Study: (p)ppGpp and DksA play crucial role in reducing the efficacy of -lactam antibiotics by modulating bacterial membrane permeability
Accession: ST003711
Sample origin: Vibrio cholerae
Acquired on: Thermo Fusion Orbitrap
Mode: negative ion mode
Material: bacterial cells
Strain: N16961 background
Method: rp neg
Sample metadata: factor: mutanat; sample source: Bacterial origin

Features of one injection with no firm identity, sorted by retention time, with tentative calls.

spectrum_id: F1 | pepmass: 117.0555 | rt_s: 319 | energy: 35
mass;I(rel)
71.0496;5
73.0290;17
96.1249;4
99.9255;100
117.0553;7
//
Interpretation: Composition C5H9O3-; not identified further. A better scan would help confirm this. The spectrum may be mixed.

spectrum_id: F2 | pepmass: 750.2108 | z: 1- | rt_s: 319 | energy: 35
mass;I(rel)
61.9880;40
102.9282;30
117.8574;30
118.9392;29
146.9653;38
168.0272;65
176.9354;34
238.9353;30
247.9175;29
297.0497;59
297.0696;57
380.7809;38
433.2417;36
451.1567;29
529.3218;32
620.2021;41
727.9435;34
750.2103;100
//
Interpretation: Composition C30H33N9NaO13-; not identified further. Another ion of the same compound would help confirm this.

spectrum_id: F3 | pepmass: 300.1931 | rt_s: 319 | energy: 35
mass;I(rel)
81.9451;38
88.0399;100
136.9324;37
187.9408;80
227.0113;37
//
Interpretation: Ion formula probably C14H26N3O4-. Much of the strong signal is not assigned to this ion.

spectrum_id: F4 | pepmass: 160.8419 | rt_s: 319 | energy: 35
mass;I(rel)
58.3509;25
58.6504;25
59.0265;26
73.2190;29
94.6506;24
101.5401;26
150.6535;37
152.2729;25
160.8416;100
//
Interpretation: Likely inorganic or metal-containing ion. A better scan would help confirm this.

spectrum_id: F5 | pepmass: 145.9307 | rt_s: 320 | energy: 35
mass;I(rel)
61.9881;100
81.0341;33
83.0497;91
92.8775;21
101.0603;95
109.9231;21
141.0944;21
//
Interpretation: No confident formula. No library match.

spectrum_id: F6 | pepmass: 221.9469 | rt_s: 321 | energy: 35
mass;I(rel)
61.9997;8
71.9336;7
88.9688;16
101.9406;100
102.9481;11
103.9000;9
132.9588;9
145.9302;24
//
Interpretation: Likely inorganic or metal-containing ion.

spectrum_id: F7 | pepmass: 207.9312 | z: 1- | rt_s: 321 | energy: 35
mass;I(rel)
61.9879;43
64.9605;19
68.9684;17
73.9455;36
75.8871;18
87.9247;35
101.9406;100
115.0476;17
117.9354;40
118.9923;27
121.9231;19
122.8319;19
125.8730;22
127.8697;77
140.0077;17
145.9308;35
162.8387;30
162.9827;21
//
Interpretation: Likely inorganic or metal-containing ion.

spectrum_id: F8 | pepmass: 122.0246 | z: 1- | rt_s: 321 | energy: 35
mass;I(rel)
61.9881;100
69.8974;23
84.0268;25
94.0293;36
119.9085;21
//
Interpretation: Ion formula probably C6H4NO2-. A better scan would help confirm this. Much of the strong signal is not assigned to this ion.

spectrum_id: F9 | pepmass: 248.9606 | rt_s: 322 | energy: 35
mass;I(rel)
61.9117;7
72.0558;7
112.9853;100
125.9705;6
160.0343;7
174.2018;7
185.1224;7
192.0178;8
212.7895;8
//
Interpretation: Likely inorganic or metal-containing ion. A better scan would help confirm this.

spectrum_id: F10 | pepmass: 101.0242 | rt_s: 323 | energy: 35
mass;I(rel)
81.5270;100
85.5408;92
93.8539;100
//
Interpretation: Composition C4H5O3-; not identified further. Possibly formed in the source. Much of the strong signal is not assigned to this ion. The spectrum may be mixed.

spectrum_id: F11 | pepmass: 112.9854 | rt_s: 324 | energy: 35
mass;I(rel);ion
68.9954;100;CF3- (CO2 lost)
84.9902;4;CF3O- (CO lost)
112.9850;3;C2F3O2- precursor
//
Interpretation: [M-H]- of C2HF3O2, probably Trifluoroacetic acid, O=C(O)C(F)(F)F. Class: Carboxylic acids and derivatives.
Possible structures for C2HF3O2 [M-H]- (probability): Trifluoroacetic acid, O=C(O)C(F)(F)F 0.81; something else 0.19

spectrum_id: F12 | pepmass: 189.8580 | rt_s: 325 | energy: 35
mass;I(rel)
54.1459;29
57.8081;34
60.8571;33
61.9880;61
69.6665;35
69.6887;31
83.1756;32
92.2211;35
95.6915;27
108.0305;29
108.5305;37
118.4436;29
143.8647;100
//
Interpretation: Likely inorganic or metal-containing ion. A better scan would help confirm this.

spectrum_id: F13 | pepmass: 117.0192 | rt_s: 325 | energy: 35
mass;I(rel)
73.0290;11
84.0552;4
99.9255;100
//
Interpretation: Ion formula probably C4H5O4-. A better scan would help confirm this. Much of the strong signal is not assigned to this ion. The spectrum may be mixed.

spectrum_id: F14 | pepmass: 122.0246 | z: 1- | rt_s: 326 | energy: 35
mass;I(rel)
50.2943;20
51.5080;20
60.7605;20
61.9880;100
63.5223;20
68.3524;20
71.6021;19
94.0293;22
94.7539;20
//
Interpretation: Ion formula probably C6H4NO2-. Much of the strong signal is not assigned to this ion.

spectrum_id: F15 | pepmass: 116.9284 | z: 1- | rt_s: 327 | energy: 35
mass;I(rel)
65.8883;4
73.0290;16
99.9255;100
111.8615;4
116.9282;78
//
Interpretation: Likely inorganic or metal-containing ion. A better scan would help confirm this.

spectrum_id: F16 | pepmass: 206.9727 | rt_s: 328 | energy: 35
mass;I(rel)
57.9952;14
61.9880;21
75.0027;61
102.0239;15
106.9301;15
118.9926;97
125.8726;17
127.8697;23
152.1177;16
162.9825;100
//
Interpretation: Likely inorganic or metal-containing ion.
